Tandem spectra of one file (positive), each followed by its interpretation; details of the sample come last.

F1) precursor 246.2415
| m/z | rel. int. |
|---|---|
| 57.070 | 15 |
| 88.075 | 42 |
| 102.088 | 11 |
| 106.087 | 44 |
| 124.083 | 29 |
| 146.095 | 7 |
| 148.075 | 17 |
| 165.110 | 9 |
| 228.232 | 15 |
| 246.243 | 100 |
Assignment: Mass differences fit H2O to 228.232. By mass alone: 106.087 C4H12NO2+, 88.075 C4H10NO+, 57.070 C4H9+. No formula scored well. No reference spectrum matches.

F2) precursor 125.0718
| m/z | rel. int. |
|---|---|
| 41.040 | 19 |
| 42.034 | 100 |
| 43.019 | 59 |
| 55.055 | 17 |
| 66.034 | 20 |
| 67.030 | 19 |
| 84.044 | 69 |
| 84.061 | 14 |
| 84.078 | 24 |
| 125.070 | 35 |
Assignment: Ion formula probably C6H9N2O+. A better scan would help confirm this. Estimated probability 0.87.
Peak formulas, by exact mass: 125.070 = precursor; 84.044 = C4H6NO+ (C2H3N lost); 67.030 = C3H3N2+ (C3H6O lost); 66.034 = C4H4N+ (C2H5NO lost); 55.055 = C4H7+ (C2H2N2O lost); 43.019 = C2H3O+ (C4H6N2 lost); 42.034 = C2H4N+ (C4H5NO lost); 41.040 = C3H5+ (C3H4N2O lost)

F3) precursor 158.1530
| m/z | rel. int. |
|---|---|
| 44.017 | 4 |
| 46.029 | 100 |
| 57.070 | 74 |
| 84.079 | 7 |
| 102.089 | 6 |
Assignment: Ion C9H20NO+, likely [M+H]+ of C9H19NO; structure open. Estimated probability 0.89.
Peak formulas, by exact mass: 84.079 = C5H10N+ (C4H10O lost); 57.070 = C4H9+ (C5H11NO lost); 46.029 = CH4NO+ (C8H16 lost)

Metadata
Source: Homo sapiens
MS platform: 6545 Q-TOF LC/MS
Study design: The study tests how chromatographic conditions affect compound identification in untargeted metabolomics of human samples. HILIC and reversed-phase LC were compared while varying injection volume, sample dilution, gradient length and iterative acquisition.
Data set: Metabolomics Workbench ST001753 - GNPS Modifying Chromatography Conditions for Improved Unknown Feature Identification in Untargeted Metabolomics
Tags: GNPS
Accession: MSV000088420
